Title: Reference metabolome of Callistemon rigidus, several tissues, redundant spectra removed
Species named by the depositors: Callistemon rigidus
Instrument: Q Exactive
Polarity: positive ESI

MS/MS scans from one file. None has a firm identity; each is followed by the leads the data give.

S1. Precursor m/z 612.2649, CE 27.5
81.034[25] [C5H5O+]
145.065[26] [C10H9O+]
151.039[23] [C8H7O3+]
167.070[79] [C9H11O3+]
173.060[33] [C11H9O2+]
181.086[30] [C10H13O3+]
188.083[26] [C12H12O2+•]
204.078[49] [C12H12O3+•]
205.086[34] [C12H13O3+]
207.065[30] [C11H11O4+]
219.101[100] [C13H15O3+]
231.102[32] [C14H15O3+]
249.112[22] [C14H17O4+]
279.123[24] [C15H19O5+]
Which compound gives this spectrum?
[M+NH4]+ of C29H38O13; a weak lead is COc1cc(C2OCC3C(c4cc(OC)c(OC5OC(CO)C(O)C(O)C5O)c(OC)c4)OCC23)cc(OC)c1OC or something close to it.
Chance of each structure for C29H38O13 [M+NH4]+: COc1cc(C2OCC3C(c4cc(OC)c(OC5OC(CO)C(O)C(O)C5O)c(OC)c4)OCC23)cc(OC)c1OC 0.15; none of these 0.85

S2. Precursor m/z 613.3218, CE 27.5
93.070[47] [C7H9+]
105.070[19] [C8H9+]
107.086[46] [C8H11+]
119.086[19] [C9H11+]
121.029[63] [C7H5O2+]
121.101[42] [C9H13+]
123.081[19] [C8H11O+]
135.081[24] [C9H11O+]
135.117[33] [C10H15+]
163.112[34] [C11H15O+]
165.091[22] [C10H13O2+]
181.122[100] [C11H17O2+]
225.149[48] [C13H21O3+]
331.081[36] [C17H15O7+]
Which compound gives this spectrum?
Ion formula probably C31H49O12+.

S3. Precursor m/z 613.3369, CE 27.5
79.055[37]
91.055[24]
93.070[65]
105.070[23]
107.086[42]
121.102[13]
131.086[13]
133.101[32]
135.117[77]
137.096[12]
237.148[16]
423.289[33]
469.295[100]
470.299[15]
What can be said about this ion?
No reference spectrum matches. Tentative formulas, best first: C35H49O9+ 0.76. If right, neutral C35H48O9, [M+H]+. Assuming C35H49O9+: fragments: 469.295 C29H41O5+, 423.289 C28H39O3+, 237.148 C14H21O3+, 137.096 C9H13O+, 135.117 C10H15+, 133.101 C10H13+, 131.086 C10H11+, 121.102 C9H13+, 107.086 C8H11+, 105.070 C8H9+, 93.070 C7H9+, 91.055 C7H7+, 79.055 C6H7+.

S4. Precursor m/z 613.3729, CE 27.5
67.055[19] [C5H7+]
79.055[54] [C6H7+]
91.054[30] [C7H7+]
93.070[88] [C7H9+]
105.070[22] [C8H9+]
107.086[62] [C8H11+]
135.117[71] [C10H15+]
153.055[44] [C8H9O3+]
169.049[17] [C8H9O4+]
193.086[26] [C11H13O3+]
211.096[81] [C11H15O4+]
225.112[100] [C12H17O4+]
275.164[34] [C17H23O3+]
443.243[24] [C26H35O6+ (loss of C10H18O2)]
Annotation?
C36H53O8+; most likely C36H52O8 as [M+H]+. No structure assigned. Class: Macrolides and analogues.
Chance of each structure for C36H52O8 [M+H]+: Nemadectin, CC1=CCC2CC(CC3(CC(O)C(C)C(C(C)=CC(C)C)O3)O2)OC(=O)C2C=C(C)C(O)C3OCC(=CC=CC(C)C1)C23O 0.46; CC1=CCC2CC(CC3(O2)OC(C(C)=CC(C)C)C(C)CC3O)OC(=O)C2C=C(C)C(O)C3OCC(=CC=CC(C)C1)C23O 0.15; none of these 0.39

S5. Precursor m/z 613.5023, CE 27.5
55.055[33] [C4H7+]
67.055[82] [C5H7+]
69.071[40] [C5H9+]
79.055[36] [C6H7+]
81.071[100] [C6H9+]
83.086[23] [C6H11+]
91.055[18] [C7H7+]
93.070[42] [C7H9+]
95.086[79] [C7H11+]
107.086[29] [C8H11+]
109.102[39] [C8H13+]
121.101[28] [C9H13+]
135.117[24] [C10H15+]
279.232[69] [C18H31O2+]
Annotation?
Ion formula probably C36H69O7+.

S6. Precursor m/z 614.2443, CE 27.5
79.055[10] [C6H7+]
107.050[31] [C7H7O+]
145.065[9] [C10H9O+]
167.070[100] [C9H11O3+]
181.050[82] [C9H9O4+]
221.080[10] [C12H13O4+]
233.081[43] [C13H13O4+]
235.096[27] [C13H15O4+]
251.091[14] [C13H15O5+]
263.092[9] [C14H15O5+]
387.143[9]
399.145[10]
405.193[8]
417.154[68] [C22H25O8+ (loss of C6H15NO6)]
Best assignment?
[M+NH4]+ of C28H36O14; a weak lead is COc1cc(C(=O)C2COC(c3cc(OC)c(OC4OC(CO)C(O)C(O)C4O)c(OC)c3)C2CO)cc(OC)c1O or something close to it. Class: Lignan glycosides.

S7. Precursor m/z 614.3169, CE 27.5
105.070[6] [C8H9+]
107.050[22] [C7H7O+]
135.080[6] [C9H11O+]
163.076[11] [C10H11O2+]
167.070[20] [C9H11O3+]
193.086[6] [C11H13O3+]
195.102[100] [C11H15O3+]
196.105[4]
Annotation?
Ion formula probably C30H48NO12+.

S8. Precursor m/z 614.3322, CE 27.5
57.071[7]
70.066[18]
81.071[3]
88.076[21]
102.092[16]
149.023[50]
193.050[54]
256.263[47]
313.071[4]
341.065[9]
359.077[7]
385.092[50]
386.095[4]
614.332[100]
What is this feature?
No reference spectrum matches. Tentative formulas, best first: C34H48NO9+ 0.88. Assuming C34H48NO9+: main product ions: 385.092 C20H17O8+, 359.077 C18H15O8+, 341.065 C18H13O7+, 313.071 C17H13O6+, 256.263 C16H34NO+, 193.050 C10H9O4+, 149.023 C8H5O3+, 102.092 C5H12NO+, 88.076 C4H10NO+, 81.071 C6H9+, 70.066 C4H8N+, 57.071 C4H9+.

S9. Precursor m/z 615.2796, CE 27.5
91.055[14] [C7H7+]
105.070[17] [C8H9+]
107.049[25] [C7H7O+]
121.065[17] [C8H9O+]
135.080[17] [C9H11O+]
163.075[20] [C10H11O2+]
165.055[21] [C9H9O3+]
166.062[18] [C9H10O3+•]
167.070[62] [C9H11O3+]
181.086[100] [C10H13O3+]
193.086[96] [C11H13O3+]
195.102[81] [C11H15O3+]
209.081[16] [C11H13O4+]
239.128[16] [C13H19O4+]
Annotation?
C33H43O11+; most likely C33H42O11 as [M+H]+. No structure assigned.

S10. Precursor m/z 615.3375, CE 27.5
81.071[36] [C6H9+]
93.070[59] [C7H9+]
95.086[28] [C7H11+]
105.070[30] [C8H9+]
107.086[79] [C8H11+]
121.101[53] [C9H13+]
133.101[40] [C10H13+]
149.096[25] [C10H13O+]
149.133[35] [C11H17+]
173.133[43] [C13H17+]
191.143[100] [C13H19O+]
209.154[46] [C13H21O2+]
227.128[26] [C12H19O4+]
227.164[50] [C13H23O3+]
Identity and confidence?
Ion formula probably C31H51O12+.

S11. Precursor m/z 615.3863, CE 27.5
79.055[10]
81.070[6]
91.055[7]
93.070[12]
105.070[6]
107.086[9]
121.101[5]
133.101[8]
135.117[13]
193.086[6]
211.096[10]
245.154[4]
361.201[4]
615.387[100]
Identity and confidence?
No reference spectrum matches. Tentative formulas, best first: C34H56NaO8+ 0.29. By mass alone: 135.117 C10H15+, 133.101 C10H13+, 121.101 C9H13+, 107.086 C8H11+, 105.070 C8H9+, 93.070 C7H9+, 91.055 C7H7+, 81.070 C6H9+, 79.055 C6H7+.

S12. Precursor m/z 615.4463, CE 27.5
55.055[83] [C4H7+]
67.055[79] [C5H7+]
69.071[53] [C5H9+]
79.055[56] [C6H7+]
81.071[88] [C6H9+]
83.086[56] [C6H11+]
93.070[64] [C7H9+]
95.086[60] [C7H11+]
97.102[96] [C7H13+]
121.101[52] [C9H13+]
125.096[79] [C8H13O+]
189.112[100] [C9H17O4+]
405.300[68]
561.415[73] [C34H57O6+ (loss of 3 H2O)]
What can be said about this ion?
Ion formula probably C34H63O9+.

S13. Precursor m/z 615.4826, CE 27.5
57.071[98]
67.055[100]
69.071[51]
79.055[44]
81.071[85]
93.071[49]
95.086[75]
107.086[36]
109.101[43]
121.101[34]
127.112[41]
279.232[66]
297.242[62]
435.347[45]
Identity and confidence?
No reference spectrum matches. No confident formula. By mass alone: 127.112 C8H15O+, 121.101 C9H13+, 109.101 C8H13+, 107.086 C8H11+, 95.086 C7H11+, 93.071 C7H9+, 79.055 C6H7+.

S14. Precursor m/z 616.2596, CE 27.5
107.050[19] [C7H7O+]
145.065[15] [C10H9O+]
159.080[14] [C11H11O+]
167.070[82] [C9H11O3+]
173.060[23] [C11H9O2+]
190.062[17] [C11H10O3+•]
205.086[34] [C12H13O3+]
217.086[36] [C13H13O3+]
247.097[18] [C14H15O4+]
315.086[31] [C17H15O6+]
330.109[51] [C18H18O6+•]
351.122[19]
383.149[100]
401.159[52]
Identity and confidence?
C28H42NO14+; most likely C28H38O14 as [M+NH4]+. No structure assigned. Class: Lignan glycosides.

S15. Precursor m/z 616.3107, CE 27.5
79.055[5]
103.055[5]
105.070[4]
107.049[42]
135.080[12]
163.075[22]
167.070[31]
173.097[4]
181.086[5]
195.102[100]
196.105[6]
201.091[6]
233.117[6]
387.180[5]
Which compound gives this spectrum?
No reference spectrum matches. Tentative formulas, best first: C33H46NO10+ 0.44. By mass alone: 135.080 C9H11O+, 107.049 C7H7O+.

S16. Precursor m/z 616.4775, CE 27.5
55.055[36] [C4H7+]
67.055[24] [C5H7+]
69.071[23] [C5H9+]
79.055[22] [C6H7+]
81.071[38] [C6H9+]
83.086[24] [C6H11+]
93.070[21] [C7H9+]
95.086[20] [C7H11+]
97.102[47] [C7H13+]
107.086[18] [C8H11+]
125.096[54] [C8H13O+]
189.112[100] [C9H17O4+]
393.336[19] [C25H45O3+]
411.347[22] [C25H47O4+]
Which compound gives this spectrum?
Ion formula probably C34H66NO8+.

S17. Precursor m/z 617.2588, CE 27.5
91.054[5] [C7H7+]
103.055[4]
106.042[9]
121.065[11] [C8H9O+]
123.044[7] [C7H7O2+]
137.060[5] [C8H9O2+]
149.060[18] [C9H9O2+]
151.039[12] [C8H7O3+]
167.070[100] [C9H11O3+]
177.055[8] [C10H9O3+]
181.086[14] [C10H13O3+]
193.086[8] [C11H13O3+]
209.081[28] [C11H13O4+]
211.096[31] [C11H15O4+]
Best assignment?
Ion formula probably C32H41O12+.

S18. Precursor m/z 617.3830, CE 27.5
81.071[38] [C6H9+]
95.086[56] [C7H11+]
105.070[41] [C8H9+]
107.086[45] [C8H11+]
119.086[65] [C9H11+]
121.101[30] [C9H13+]
133.101[49] [C10H13+]
145.101[37] [C11H13+]
147.117[35] [C11H15+]
163.039[100] [C9H7O3+]
189.164[55] [C14H21+]
201.164[51] [C15H21+]
203.180[45] [C15H23+]
437.342[72] [C30H45O2+ (loss of C9H8O4)]
Which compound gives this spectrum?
Ion formula probably C39H53O6+.

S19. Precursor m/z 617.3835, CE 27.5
81.071[53] [C6H9+]
93.070[42] [C7H9+]
95.086[100] [C7H11+]
105.070[44] [C8H9+]
107.086[68] [C8H11+]
109.102[96] [C8H13+]
119.086[71] [C9H11+]
121.101[55] [C9H13+]
133.101[58] [C10H13+]
163.039[95] [C9H7O3+]
189.164[45] [C14H21+]
201.164[50] [C15H21+]
203.179[65] [C15H23+]
437.342[39] [C30H45O2+ (loss of C9H8O4)]
Identity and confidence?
Ion formula probably C39H53O6+.

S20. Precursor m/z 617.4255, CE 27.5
55.055[58] [C4H7+]
67.055[76] [C5H7+]
69.071[55] [C5H9+]
79.055[53] [C6H7+]
81.071[79] [C6H9+]
83.086[39] [C6H11+]
93.070[46] [C7H9+]
95.086[65] [C7H11+]
97.102[59] [C7H13+]
107.086[42] [C8H11+]
109.102[38] [C8H13+]
279.232[100] [C18H31O2+]
297.242[84] [C18H33O3+]
431.315[53]
Annotation?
Ion formula probably C33H61O10+.

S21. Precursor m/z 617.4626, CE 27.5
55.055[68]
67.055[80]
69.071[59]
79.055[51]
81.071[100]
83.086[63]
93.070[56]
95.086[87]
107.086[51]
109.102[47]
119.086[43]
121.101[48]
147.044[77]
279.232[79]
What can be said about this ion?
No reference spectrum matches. No confident formula. By mass alone: 121.101 C9H13+, 119.086 C9H11+, 109.102 C8H13+, 107.086 C8H11+, 95.086 C7H11+, 93.070 C7H9+, 83.086 C6H11+, 81.071 C6H9+, 79.055 C6H7+.

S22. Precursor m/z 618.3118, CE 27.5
81.034[28] [C5H5O+]
93.070[33] [C7H9+]
105.070[28] [C8H9+]
107.086[48] [C8H11+]
121.101[28] [C9H13+]
163.112[63] [C11H15O+]
167.070[44] [C9H11O3+]
169.086[66] [C9H13O3+]
191.107[30] [C12H15O2+]
209.117[38] [C12H17O3+]
213.112[54] [C11H17O4+]
227.128[100] [C12H19O4+]
353.160[35] [C18H25O7+]
371.170[26] [C18H27O8+]
Which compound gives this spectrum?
Ion formula probably C29H48NO13+.

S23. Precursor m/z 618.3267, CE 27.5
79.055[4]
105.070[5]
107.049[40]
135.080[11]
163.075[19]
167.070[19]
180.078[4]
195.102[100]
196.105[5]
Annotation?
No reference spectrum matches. Tentative formulas, best first: C33H48NO10+ 0.65. Assuming C33H48NO10+: fragments: 195.102 C11H15O3+, 167.070 C9H11O3+, 163.075 C10H11O2+, 135.080 C9H11O+, 107.049 C7H7O+, 105.070 C8H9+.

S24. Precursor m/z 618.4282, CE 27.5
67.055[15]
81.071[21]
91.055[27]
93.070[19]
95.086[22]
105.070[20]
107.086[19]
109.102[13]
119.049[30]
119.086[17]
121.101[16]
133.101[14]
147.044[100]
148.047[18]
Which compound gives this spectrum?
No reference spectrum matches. Tentative formulas, best first: C36H61NO5P+ 0.14. By mass alone: 133.101 C10H13+, 121.101 C9H13+, 119.086 C9H11+, 109.102 C8H13+, 107.086 C8H11+, 105.070 C8H9+, 95.086 C7H11+, 93.070 C7H9+, 91.055 C7H7+, 81.071 C6H9+.

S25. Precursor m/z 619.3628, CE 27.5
81.071[5] [C6H9+]
89.039[10] [C7H5+]
95.086[9] [C7H11+]
107.086[5] [C8H11+]
117.034[10] [C8H5O+]
121.101[5] [C9H13+]
135.044[21] [C8H7O2+]
135.117[5] [C10H15+]
145.028[14] [C9H5O2+]
147.044[12] [C9H7O2+]
149.133[5] [C11H17+]
163.039[100] [C9H7O3+]
177.164[8] [C13H21+]
439.321[7] [C29H43O3+ (loss of C9H8O4)]
What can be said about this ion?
C38H51O7+; most likely C38H50O7 as [M+H]+. No structure assigned.

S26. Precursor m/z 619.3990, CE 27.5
91.055[16] [C7H7+]
95.086[19] [C7H11+]
107.086[17] [C8H11+]
119.049[27] [C8H7O+]
119.086[25] [C9H11+]
121.101[15] [C9H13+]
133.101[17] [C10H13+]
147.044[100] [C9H7O2+]
165.055[30] [C9H9O3+]
189.164[22] [C14H21+]
201.164[18] [C15H21+]
203.180[29] [C15H23+]
215.179[14] [C16H23+]
437.341[31] [C30H45O2+ (loss of C9H10O4)]
What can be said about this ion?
[M+H]+ of C39H54O6; a weak lead is 3-O-cis-Coumaroylmaslinic acid, CC1(C)CCC2(C(=O)O)CCC3(C)C(=CCC4C5(C)CC(O)C(OC(=O)C=Cc6ccc(O)cc6)C(C)(C)C5CCC43C)C2C1 or something close to it. Class: Prenol lipids.
Chance of each structure for C39H54O6 [M+H]+: 3-O-cis-Coumaroylmaslinic acid, CC1(C)CCC2(C(=O)O)CCC3(C)C(=CCC4C5(C)CC(O)C(OC(=O)C=Cc6ccc(O)cc6)C(C)(C)C5CCC43C)C2C1 0.12; CC1CCC2(C(=O)O)CCC3(C)C(=CCC4C5(C)CC(O)C(OC(=O)C=Cc6ccc(O)cc6)C(C)(C)C5CCC43C)C2C1C 0.07; coumaroylhederagenin, CC1(C)CCC2(C(=O)O)CCC3(C)C(=CCC4C5(C)CCC(O)C(C)(COC(=O)C=Cc6ccc(O)cc6)C5CCC43C)C2C1 0.03; none of these 0.78

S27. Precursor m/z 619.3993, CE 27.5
81.070[16] [C6H9+]
87.045[33] [C4H7O2+]
95.086[27] [C7H11+]
107.086[20] [C8H11+]
119.049[25] [C8H7O+]
119.086[21] [C9H11+]
121.101[21] [C9H13+]
147.044[100] [C9H7O2+]
163.039[29] [C9H7O3+]
165.055[30] [C9H9O3+]
203.179[22] [C15H23+]
213.164[19] [C16H21+]
437.341[17] [C30H45O2+ (loss of C9H10O4)]
619.400[28] [C39H55O6+ (precursor)]
What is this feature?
[M+H]+ of C39H54O6; a weak lead is 3-O-cis-Coumaroylmaslinic acid, CC1(C)CCC2(C(=O)O)CCC3(C)C(=CCC4C5(C)CC(O)C(OC(=O)C=Cc6ccc(O)cc6)C(C)(C)C5CCC43C)C2C1 or something close to it. Class: Prenol lipids.
Chance of each structure for C39H54O6 [M+H]+: 3-O-cis-Coumaroylmaslinic acid, CC1(C)CCC2(C(=O)O)CCC3(C)C(=CCC4C5(C)CC(O)C(OC(=O)C=Cc6ccc(O)cc6)C(C)(C)C5CCC43C)C2C1 0.18; CC1CCC2(C(=O)O)CCC3(C)C(=CCC4C5(C)CC(O)C(OC(=O)C=Cc6ccc(O)cc6)C(C)(C)C5CCC43C)C2C1C 0.08; none of these 0.74

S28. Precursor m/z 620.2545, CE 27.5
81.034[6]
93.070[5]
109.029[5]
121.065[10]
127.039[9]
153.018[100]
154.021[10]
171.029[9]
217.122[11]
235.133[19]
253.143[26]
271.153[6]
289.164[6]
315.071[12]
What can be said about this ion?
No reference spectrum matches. No confident formula. By mass alone: 127.039 C6H7O3+, 121.065 C8H9O+, 109.029 C6H5O2+, 93.070 C7H9+, 81.034 C5H5O+.

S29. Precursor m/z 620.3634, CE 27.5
55.055[61] [C4H7+]
67.055[29] [C5H7+]
79.055[24] [C6H7+]
83.086[44] [C6H11+]
97.102[86] [C7H13+]
107.086[31] [C8H11+]
125.096[92] [C8H13O+]
153.091[23] [C9H13O2+]
189.112[54] [C9H17O4+]
227.128[100] [C12H19O4+]
397.222[61] [C21H33O7+]
415.232[82] [C21H35O8+]
567.315[31] [C30H47O10+ (loss of 2 H2O + NH3)]
585.326[26] [C30H49O11+ (loss of H2O + NH3)]
Identity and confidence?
Ion formula probably C30H54NO12+.
